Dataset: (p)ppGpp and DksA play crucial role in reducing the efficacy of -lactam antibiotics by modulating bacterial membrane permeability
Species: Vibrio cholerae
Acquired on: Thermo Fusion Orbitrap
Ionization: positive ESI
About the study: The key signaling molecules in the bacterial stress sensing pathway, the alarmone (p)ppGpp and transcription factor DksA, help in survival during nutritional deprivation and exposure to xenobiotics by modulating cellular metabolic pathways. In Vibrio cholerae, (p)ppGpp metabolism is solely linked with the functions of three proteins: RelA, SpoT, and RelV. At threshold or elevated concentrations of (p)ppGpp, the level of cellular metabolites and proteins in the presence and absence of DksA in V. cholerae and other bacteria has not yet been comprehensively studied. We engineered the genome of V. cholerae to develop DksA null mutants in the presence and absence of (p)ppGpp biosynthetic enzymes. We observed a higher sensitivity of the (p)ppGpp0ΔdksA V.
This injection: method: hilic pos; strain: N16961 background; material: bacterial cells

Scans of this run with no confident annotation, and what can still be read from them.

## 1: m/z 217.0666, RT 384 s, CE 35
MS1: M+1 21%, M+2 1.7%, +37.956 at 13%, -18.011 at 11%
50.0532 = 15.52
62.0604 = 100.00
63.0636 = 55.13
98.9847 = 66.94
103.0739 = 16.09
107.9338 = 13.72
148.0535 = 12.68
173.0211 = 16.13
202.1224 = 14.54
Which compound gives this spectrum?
[M+H]+ of C5H14NO6P, probably glycerol-3-phosphoethanolamine, NCCOP(=O)(O)OCC(O)CO. Class: Glycerophospholipids. The selected precursor is its M+1 isotope peak.

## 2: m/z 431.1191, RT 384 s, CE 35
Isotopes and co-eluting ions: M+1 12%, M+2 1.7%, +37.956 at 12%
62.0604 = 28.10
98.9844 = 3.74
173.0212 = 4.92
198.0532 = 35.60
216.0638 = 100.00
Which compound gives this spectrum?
Assigned ions: 216.0638 C5H15NO6P+, 198.0532 C5H13NO5P+, 173.0212 C3H10O6P+, 62.0604 C2H8NO+. Ion formula probably C10H29N2O12P2+. Class: Glycerophospholipids.

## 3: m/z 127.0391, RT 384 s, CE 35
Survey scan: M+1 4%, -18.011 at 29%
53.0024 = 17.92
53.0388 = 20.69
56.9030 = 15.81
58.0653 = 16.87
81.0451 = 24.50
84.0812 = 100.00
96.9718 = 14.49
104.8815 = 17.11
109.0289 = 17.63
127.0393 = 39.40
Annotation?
Mass differences fit H2O to 109.0289, C2H2O3 to 53.0388. No confident formula. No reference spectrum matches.

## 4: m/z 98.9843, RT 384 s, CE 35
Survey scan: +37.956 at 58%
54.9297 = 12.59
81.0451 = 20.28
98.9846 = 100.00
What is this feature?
Ion formula H4O4P+; adduct and structure open. May be an in-source fragment.

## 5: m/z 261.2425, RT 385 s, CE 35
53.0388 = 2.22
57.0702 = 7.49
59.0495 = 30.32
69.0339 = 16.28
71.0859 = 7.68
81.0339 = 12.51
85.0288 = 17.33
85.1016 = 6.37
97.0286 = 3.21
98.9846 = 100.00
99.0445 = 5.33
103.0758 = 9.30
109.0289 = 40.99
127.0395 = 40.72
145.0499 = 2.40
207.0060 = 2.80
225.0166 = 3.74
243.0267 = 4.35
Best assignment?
Ion formula C15H33O3+; adduct and structure open. A better scan would help confirm this. The spectrum may be mixed.

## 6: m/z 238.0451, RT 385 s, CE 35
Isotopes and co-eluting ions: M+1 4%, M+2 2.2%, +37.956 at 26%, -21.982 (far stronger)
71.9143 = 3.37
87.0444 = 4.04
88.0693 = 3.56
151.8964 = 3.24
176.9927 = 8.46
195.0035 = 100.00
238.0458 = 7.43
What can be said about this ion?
Assigned ions: 195.0035 C3H9NaO6P+, 176.9927 C3H7NaO5P+, 87.0444 C4H7O2+. [M+Na]+ of C5H14NO6P, probably glycerol-3-phosphoethanolamine, NCCOP(=O)(O)OCC(O)CO. Class: Glycerophospholipids.
Possible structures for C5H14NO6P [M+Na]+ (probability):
glycerol-3-phosphoethanolamine, NCCOP(=O)(O)OCC(O)CO, p=77%
other, p=23%

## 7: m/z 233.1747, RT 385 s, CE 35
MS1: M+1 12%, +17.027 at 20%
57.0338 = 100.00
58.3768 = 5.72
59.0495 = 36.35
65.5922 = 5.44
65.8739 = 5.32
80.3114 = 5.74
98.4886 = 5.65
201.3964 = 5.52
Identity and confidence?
Fragment formulas: 59.0495 C3H7O+, 57.0338 C3H5O+. Ion formula C12H25O4+; adduct and structure open.

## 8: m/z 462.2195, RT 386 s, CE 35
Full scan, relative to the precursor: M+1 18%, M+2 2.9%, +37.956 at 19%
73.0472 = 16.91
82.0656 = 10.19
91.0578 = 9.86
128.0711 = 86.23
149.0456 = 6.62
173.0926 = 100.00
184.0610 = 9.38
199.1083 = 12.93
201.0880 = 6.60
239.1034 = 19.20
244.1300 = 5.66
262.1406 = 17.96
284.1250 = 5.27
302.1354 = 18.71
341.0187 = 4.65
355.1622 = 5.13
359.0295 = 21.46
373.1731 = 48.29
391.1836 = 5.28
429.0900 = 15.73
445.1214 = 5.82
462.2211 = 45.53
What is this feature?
Peaks explained: 173.0926 C7H13N2O3+, 128.0711 C6H10NO2+. [M+H]+ of C18H31N5O9; a weak lead is Ala-gamma-Glu-meso-Dap-Ala, CC(N)C(=O)NC(CCC(=O)NC(CCCC(N)C(=O)O)C(=O)NC(C)C(=O)O)C(=O)O or something close to it. Class: Carboxylic acids and derivatives.
Possible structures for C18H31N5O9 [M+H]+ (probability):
Ala-gamma-Glu-meso-Dap-Ala, CC(N)C(=O)NC(CCC(=O)NC(CCCC(N)C(=O)O)C(=O)NC(C)C(=O)O)C(=O)O, p=68%
other, p=32%

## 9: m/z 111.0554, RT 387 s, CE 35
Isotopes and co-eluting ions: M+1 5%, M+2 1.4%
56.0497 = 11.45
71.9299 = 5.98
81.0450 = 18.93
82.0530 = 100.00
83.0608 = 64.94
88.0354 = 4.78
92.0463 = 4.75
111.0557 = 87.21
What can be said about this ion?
Mass differences fit CO to 83.0608, CH2O to 81.0450. Assigned ions: 83.0608 C4H7N2+, 81.0450 C4H5N2+, 56.0497 C3H6N+. [M+H]+ of C5H6N2O, probably Imidazole-4-acetaldehyde, O=CCc1c[nH]cn1. Class: Azoles.
Possible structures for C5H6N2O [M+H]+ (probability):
Imidazole-4-acetaldehyde, O=CCc1c[nH]cn1, p=82%
other, p=18%

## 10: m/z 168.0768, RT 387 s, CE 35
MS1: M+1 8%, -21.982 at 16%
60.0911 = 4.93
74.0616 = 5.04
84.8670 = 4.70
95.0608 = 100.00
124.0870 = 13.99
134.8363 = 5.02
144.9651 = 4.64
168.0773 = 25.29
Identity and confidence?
Mass differences fit CO2 to 124.0870. Assigned ions: 124.0870 C6H10N3+, 95.0608 C5H7N2+. Tentatively Spinacine, O=C(O)C1Cc2[nH]cnc2CN1 (C7H9N3O2, [M+H]+).
Possible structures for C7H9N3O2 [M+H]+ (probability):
Spinacine, O=C(O)C1Cc2[nH]cnc2CN1, p=53%
O=C(O)C1NCCc2[nH]cnc21, p=3%
CNc1cc(C(=O)O)c(N)cn1 (in silico), p=3%
other, p=41%

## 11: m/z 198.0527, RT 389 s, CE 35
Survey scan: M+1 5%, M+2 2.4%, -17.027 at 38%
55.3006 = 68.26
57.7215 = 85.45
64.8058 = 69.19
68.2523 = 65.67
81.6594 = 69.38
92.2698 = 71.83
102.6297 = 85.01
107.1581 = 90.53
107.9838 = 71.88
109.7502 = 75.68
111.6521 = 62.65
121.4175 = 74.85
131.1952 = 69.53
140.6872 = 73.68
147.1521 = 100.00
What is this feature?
Ion formula probably C5H13NO5P+. Another ion of the same compound would help confirm this. Much of the strong signal is not assigned to this ion.

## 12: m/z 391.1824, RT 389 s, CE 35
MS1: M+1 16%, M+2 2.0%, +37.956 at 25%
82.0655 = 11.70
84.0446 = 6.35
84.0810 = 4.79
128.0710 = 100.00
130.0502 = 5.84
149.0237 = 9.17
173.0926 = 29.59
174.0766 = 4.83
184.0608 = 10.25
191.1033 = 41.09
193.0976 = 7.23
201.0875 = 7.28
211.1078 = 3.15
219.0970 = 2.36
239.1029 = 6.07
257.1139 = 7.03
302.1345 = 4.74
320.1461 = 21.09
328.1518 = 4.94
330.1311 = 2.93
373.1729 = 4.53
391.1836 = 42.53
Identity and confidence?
Main product ions: 191.1033 C7H15N2O4+, 128.0710 C6H10NO2+. [M+H]+ of C15H26N4O8; a weak lead is alanyl-gamma-glutamyl-meso-diaminopimelic acid, CC(N)C(=O)NC(CCC(=O)NC(CCCC(N)C(=O)O)C(=O)O)C(=O)O or something close to it. Class: Carboxylic acids and derivatives.
Possible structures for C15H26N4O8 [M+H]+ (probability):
alanyl-gamma-glutamyl-meso-diaminopimelic acid, CC(N)C(=O)NC(CCC(=O)NC(CCCC(N)C(=O)O)C(=O)O)C(=O)O, p=63%
other, p=37%

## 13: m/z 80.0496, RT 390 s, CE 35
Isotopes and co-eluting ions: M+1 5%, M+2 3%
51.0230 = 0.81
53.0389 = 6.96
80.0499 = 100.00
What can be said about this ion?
Mass differences fit HCN to 53.0389. Fragments: 53.0389 C4H5+, 51.0230 C4H3+. Ion formula C5H6N+; adduct and structure open.

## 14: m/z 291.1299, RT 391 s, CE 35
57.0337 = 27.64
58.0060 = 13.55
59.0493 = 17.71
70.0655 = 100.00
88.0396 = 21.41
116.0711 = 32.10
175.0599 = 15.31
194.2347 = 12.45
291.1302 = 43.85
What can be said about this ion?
Assigned ions: 116.0711 C5H10NO2+, 70.0655 C4H8N+. [M+H]+ of C10H18N4O6; a weak lead is Argininosuccinic acid, N=C(NCCCC(N)C(=O)O)NC(CC(=O)O)C(=O)O or something close to it. Class: Carboxylic acids and derivatives. The spectrum may be mixed.
Possible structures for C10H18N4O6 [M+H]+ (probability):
Argininosuccinic acid, N=C(NCCCC(N)C(=O)O)NC(CC(=O)O)C(=O)O, p=45%
other, p=55%

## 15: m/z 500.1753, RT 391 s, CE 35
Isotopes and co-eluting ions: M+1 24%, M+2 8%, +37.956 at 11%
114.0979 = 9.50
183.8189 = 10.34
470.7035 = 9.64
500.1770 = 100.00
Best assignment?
Ion formula C18H31KN5O9+; adduct and structure open. Another ion of the same compound would help confirm this.

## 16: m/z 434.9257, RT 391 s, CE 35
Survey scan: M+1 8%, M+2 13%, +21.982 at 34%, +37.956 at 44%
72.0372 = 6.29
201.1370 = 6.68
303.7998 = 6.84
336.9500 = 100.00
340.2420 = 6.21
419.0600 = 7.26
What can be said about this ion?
Reads as inorganic or metal-containing ion. A better scan would help confirm this.

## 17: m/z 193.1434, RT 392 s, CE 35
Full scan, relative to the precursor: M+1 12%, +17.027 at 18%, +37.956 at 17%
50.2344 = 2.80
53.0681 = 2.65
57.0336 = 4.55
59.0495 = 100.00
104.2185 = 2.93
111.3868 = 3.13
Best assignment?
Peaks explained: 59.0495 C3H7O+, 57.0336 C3H5O+. C9H21O4+; most likely C9H20O4 as [M+H]+. No structure assigned.
Possible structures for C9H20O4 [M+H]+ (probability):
2-[2-(2-hydroxypropoxy)propoxy]propan-1-ol, CC(O)COC(C)COC(C)CO, p=30%
3-[3-(3-hydroxypropoxy)propoxy]propan-1-ol, OCCCOCCCOCCCO, p=11%
CC(CO)OCCCOCCCO (in silico), p=3%
other, p=56%

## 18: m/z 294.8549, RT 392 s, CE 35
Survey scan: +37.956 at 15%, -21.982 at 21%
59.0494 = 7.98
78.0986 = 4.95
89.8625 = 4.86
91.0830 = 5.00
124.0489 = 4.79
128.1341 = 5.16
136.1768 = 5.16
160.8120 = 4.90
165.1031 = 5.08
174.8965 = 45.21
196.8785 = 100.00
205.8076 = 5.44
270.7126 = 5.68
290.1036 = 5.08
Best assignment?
Reads as inorganic or metal-containing ion. A better scan would help confirm this.

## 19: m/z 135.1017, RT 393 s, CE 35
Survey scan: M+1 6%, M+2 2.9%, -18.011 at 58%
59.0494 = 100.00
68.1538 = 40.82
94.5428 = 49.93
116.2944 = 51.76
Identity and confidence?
Ion formula C6H15O3+; adduct and structure open. A better scan would help confirm this. Much of the strong signal is not assigned to this ion.

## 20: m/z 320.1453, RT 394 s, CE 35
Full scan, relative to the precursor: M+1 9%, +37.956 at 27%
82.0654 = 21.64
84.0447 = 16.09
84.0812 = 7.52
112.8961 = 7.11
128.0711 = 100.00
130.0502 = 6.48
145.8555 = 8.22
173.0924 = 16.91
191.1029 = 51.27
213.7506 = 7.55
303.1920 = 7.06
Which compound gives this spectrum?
Mass differences fit C5H7NO3 to 191.1029. Main product ions: 191.1029 C7H15N2O4+, 128.0711 C6H10NO2+, 82.0654 C5H8N+. Tentatively gamma-glutamyl-meso-diaminopimelic acid, NC(CCCC(NC(=O)CCC(N)C(=O)O)C(=O)O)C(=O)O (C12H21N3O7, [M+H]+). Class: Carboxylic acids and derivatives.
Possible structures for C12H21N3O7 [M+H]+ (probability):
gamma-glutamyl-meso-diaminopimelic acid, NC(CCCC(NC(=O)CCC(N)C(=O)O)C(=O)O)C(=O)O, p=67%
NC(CCCC(N)C(=O)OC(=O)C(N)CCC(=O)O)C(=O)O, p=4%
other, p=29%

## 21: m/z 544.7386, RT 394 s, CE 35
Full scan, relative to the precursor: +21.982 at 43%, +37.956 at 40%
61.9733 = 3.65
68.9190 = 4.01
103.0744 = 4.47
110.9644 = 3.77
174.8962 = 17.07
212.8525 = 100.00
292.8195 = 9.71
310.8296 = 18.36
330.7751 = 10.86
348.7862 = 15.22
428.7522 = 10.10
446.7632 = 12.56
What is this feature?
Reads as inorganic or metal-containing ion.

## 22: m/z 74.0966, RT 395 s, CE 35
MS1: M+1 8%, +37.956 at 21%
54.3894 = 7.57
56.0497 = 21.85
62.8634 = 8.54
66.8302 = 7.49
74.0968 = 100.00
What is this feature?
Ion formula C4H12N+; adduct and structure open. A better scan would help confirm this.
